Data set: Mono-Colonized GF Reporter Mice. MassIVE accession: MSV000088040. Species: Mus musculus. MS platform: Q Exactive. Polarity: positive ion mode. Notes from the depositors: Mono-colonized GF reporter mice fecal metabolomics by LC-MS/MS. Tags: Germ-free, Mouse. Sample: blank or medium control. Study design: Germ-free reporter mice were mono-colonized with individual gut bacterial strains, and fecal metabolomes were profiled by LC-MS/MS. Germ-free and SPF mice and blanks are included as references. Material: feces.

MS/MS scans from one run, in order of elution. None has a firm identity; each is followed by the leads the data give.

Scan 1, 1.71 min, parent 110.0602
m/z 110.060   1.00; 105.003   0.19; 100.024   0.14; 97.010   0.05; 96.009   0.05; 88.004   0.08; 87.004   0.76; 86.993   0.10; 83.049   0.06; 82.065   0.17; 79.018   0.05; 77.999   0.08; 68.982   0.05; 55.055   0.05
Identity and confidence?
Best ion formula, uncertain: C6H8NO+. A better scan would help confirm this. Much of the strong signal is not assigned to this ion.

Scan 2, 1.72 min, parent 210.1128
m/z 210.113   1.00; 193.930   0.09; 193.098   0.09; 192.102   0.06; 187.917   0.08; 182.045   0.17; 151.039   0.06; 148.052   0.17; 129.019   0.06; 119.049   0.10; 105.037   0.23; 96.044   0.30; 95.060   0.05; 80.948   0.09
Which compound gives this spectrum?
C11H16NO3+; most likely C11H15NO3 as [M+H]+. No structure assigned.

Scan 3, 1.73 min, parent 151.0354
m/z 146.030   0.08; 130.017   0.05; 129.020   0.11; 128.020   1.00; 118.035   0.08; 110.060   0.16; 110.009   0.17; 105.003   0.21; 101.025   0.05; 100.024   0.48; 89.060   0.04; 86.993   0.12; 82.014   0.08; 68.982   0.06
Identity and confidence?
Reads as magnesium adduct ion (MgC5H7N2O2+). (p = 0.79)

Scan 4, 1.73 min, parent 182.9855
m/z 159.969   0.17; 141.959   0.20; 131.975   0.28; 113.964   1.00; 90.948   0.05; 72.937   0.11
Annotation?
Reads as inorganic or metal-containing ion. (p = 0.80)

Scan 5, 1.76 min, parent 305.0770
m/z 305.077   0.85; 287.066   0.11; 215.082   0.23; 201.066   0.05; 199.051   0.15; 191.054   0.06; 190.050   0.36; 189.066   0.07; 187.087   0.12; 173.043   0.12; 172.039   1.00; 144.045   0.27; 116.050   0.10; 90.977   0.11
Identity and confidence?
[M+H]+ of C14H12N2O6; a weak lead is 2-(2-oxo-1,2-dihydroquinoline-4-carboxamido)succinic acid, O=C(O)CC(NC(=O)c1cc(O)nc2ccccc12)C(=O)O or something close to it. Likely class: Carboxylic acids and derivatives. (p = 0.50).
Ranked candidates for C14H12N2O6 [M+H]+: 2-(2-oxo-1,2-dihydroquinoline-4-carboxamido)succinic acid, O=C(O)CC(NC(=O)c1cc(O)nc2ccccc12)C(=O)O: 0.30; not listed: 0.70

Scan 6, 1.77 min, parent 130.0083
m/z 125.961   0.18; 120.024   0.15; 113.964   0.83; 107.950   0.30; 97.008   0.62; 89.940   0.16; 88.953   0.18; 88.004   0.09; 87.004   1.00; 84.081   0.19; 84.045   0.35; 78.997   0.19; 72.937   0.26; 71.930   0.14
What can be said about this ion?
No annotation.

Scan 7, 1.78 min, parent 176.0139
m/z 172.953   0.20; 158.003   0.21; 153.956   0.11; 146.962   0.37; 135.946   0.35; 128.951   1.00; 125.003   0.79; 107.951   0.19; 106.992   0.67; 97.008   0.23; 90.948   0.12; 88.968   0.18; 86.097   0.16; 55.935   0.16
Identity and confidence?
Reads as inorganic or metal-containing ion. A better scan would help confirm this. (p = 0.78)

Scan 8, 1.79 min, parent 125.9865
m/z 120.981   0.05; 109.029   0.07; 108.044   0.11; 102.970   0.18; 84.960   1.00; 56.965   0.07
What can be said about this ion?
Reads as calcium adduct ion (CaC3H4NO2+). (p = 0.65)

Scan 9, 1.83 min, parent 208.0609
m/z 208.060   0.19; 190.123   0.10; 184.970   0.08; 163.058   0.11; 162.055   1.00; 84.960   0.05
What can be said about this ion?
Best ion formula, uncertain: C10H10NO4+. The call may need more than this one scan. (p = 0.83)

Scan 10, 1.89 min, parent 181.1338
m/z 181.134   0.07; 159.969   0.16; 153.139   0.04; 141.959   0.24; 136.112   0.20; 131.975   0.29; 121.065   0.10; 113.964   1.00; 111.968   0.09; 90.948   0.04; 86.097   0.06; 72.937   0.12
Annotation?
Best ion formula, uncertain: C10H17N2O+. The call may need more than this one scan. Much of the strong signal is not assigned to this ion.

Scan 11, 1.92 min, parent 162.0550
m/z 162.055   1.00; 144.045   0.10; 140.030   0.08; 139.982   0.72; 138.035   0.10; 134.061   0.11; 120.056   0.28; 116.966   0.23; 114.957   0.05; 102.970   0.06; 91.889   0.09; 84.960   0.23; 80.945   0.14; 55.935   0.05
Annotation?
Fragment formulas: 144.045 C9H6NO+, 134.061 C8H8NO+. Best ion formula, uncertain: C9H8NO2+. May be an in-source fragment. Much of the strong signal is not assigned to this ion.

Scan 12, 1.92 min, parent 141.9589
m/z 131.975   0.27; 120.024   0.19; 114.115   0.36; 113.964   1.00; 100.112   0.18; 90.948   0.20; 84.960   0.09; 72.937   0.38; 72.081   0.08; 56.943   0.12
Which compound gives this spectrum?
Reads as inorganic or metal-containing ion. (p = 0.80)

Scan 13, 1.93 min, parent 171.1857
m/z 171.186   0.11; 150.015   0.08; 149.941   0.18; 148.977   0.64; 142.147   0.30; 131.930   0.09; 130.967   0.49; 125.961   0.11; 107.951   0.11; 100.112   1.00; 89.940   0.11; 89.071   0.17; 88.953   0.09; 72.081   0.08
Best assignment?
Assigned ions: 100.112 C6H14N+, 72.081 C4H10N+. C10H23N2+; most likely C10H22N2 as [M+H]+. No structure assigned. Much of the strong signal is not assigned to this ion.

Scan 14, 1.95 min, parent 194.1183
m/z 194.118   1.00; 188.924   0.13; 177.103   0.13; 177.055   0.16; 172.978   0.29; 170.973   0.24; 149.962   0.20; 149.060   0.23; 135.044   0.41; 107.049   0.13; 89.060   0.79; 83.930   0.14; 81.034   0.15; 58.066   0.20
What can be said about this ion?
Best ion formula, uncertain: C11H16NO2+.

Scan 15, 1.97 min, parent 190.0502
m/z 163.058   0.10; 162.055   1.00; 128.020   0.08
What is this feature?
[M+H]+ of C10H7NO3; best candidate, uncertain: Kynurenic acid, O=C(O)c1cc(=O)c2ccccc2[nH]1. (p = 0.54).
Ranked candidates for C10H7NO3 [M+H]+: Kynurenic acid, O=C(O)c1cc(=O)c2ccccc2[nH]1: 0.54; 8-hydroxy-2-quinolinecarboxylic acid, O=C(O)c1ccc2cccc(O)c2n1: 0.05; not listed: 0.41

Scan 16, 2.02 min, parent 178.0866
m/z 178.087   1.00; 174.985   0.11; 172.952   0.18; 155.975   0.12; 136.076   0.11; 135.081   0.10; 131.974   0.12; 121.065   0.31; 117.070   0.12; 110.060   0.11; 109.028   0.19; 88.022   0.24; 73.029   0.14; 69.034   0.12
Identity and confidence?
Best ion formula, uncertain: C10H12NO2+. (p = 0.88)

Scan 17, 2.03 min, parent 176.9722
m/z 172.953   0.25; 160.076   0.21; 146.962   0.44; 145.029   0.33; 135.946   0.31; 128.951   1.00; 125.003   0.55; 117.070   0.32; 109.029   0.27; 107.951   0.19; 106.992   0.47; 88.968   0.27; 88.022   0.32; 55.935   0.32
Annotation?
Reads as inorganic or metal-containing ion. (p = 0.80)

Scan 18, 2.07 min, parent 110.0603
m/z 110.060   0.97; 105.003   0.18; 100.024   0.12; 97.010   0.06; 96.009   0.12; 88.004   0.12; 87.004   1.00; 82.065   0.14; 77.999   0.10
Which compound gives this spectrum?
The ion is C6H8NO+. A better scan would help confirm this. Much of the strong signal is not assigned to this ion.

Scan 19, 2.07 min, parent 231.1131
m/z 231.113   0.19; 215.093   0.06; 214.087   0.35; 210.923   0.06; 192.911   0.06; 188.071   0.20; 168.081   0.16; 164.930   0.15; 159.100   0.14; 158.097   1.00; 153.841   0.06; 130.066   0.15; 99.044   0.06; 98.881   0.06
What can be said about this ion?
[M+H]+ of C13H14N2O2, probably Tetrahydroharman-3-carboxylic acid, CC1NC(C(=O)O)Cc2c1[nH]c1ccccc21. Likely class: Harmala alkaloids. (p = 0.71).
Ranked candidates for C13H14N2O2 [M+H]+: Tetrahydroharman-3-carboxylic acid, CC1NC(C(=O)O)Cc2c1[nH]c1ccccc21: 0.71; not listed: 0.29

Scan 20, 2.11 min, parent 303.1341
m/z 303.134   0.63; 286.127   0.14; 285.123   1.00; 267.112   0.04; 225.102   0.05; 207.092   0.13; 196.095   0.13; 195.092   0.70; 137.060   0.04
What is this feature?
[M+H]+ of C16H18N2O4; best candidate, uncertain: Aspergillspin B, OCC(O)C(O)CC(O)c1nccc2c1[nH]c1ccccc12. Likely class: Harmala alkaloids. (p = 0.61).
Ranked candidates for C16H18N2O4 [M+H]+: Aspergillspin B, OCC(O)C(O)CC(O)c1nccc2c1[nH]c1ccccc12: 0.61; not listed: 0.39

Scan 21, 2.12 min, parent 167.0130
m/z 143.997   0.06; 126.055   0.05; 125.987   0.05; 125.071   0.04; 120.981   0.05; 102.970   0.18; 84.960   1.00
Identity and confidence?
Reads as inorganic or metal-containing ion. (p = 0.80)

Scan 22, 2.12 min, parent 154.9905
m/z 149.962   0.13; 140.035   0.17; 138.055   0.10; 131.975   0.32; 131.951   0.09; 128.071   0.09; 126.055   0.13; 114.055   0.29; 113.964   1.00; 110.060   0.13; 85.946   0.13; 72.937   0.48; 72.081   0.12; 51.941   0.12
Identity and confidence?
Reads as iron adduct ion (FeC4H7N2O+). (p = 0.97)

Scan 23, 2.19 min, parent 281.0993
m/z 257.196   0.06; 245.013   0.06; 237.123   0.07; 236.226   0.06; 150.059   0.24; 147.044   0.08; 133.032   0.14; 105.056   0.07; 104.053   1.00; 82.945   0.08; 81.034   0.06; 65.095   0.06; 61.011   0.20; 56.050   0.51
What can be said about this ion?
[M+H]+ of C10H20N2O3S2; probably H-met-met-oh, CSCCC(N)C(=O)NC(CCSC)C(=O)O or a near isomer. Likely class: Carboxylic acids and derivatives. (p = 0.76).
Ranked candidates for C10H20N2O3S2 [M+H]+: H-met-met-oh, CSCCC(N)C(=O)NC(CCSC)C(=O)O: 0.76; not listed: 0.24

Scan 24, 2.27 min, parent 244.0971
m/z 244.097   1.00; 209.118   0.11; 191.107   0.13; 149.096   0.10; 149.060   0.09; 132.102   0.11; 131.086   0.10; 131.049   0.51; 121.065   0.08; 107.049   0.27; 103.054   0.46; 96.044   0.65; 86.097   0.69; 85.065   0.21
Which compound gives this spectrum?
Assigned ions: 131.049 C9H7O+, 96.044 C5H6NO+. Best ion formula, uncertain: C14H14NO3+. (p = 0.86).
Ranked candidates for C14H14NO3 [M]+: 2-(3-hydroxypyridin-1-ium-1-yl)-3-phenylpropanoate, O=C(O)C(Cc1ccccc1)[n+]1cccc(O)c1: 0.30; not listed: 0.70

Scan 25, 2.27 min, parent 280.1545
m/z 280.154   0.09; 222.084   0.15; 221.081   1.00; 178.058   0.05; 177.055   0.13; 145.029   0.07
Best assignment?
Fragments: 221.081 C12H13O4+, 177.055 C10H9O3+, 145.029 C9H5O2+. [M]+ of C15H22NO4, probably Feruloylcholine, COc1cc(C=CC(=O)OCC[N+](C)(C)C)ccc1O. Likely class: Cinnamic acids and derivatives. (p = 0.74).
Ranked candidates for C15H22NO4 [M]+: Feruloylcholine, COc1cc(C=CC(=O)OCC[N+](C)(C)C)ccc1O: 0.74; COc1ccc(C=CC(=O)OCC[N+](C)(C)C)cc1O: 0.05; not listed: 0.21

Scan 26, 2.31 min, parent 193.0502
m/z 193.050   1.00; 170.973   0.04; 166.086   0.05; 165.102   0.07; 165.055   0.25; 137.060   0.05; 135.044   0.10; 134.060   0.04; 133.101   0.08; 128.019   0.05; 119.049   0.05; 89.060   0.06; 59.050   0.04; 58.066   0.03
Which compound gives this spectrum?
Best ion formula, uncertain: C10H9O4+. May be an in-source fragment.

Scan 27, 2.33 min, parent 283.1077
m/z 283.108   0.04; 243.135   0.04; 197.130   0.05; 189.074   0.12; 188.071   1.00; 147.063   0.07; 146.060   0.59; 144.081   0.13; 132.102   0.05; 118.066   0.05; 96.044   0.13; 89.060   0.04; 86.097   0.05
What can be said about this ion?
The ion is C16H15N2O3+. A better scan would help confirm this. (p = 0.92).
Ranked candidates for C16H15N2O3 [M]+: O=C(O)C(Cc1c[nH]c2ccccc12)[n+]1cccc(O)c1 (in silico): 0.18; not listed: 0.82

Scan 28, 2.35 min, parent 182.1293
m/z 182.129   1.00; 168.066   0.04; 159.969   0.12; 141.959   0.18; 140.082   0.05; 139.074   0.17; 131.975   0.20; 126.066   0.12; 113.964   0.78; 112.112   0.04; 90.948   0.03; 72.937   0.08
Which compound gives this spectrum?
Best ion formula, uncertain: C9H16N3O+. The call may need more than this one scan.

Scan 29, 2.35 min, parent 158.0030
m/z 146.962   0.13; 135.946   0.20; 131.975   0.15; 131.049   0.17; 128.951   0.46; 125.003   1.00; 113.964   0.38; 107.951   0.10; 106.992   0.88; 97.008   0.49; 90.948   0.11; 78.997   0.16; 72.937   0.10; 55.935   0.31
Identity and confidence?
Reads as iron adduct ion (FeC5H10O2+). A better scan would help confirm this. (p = 0.95)
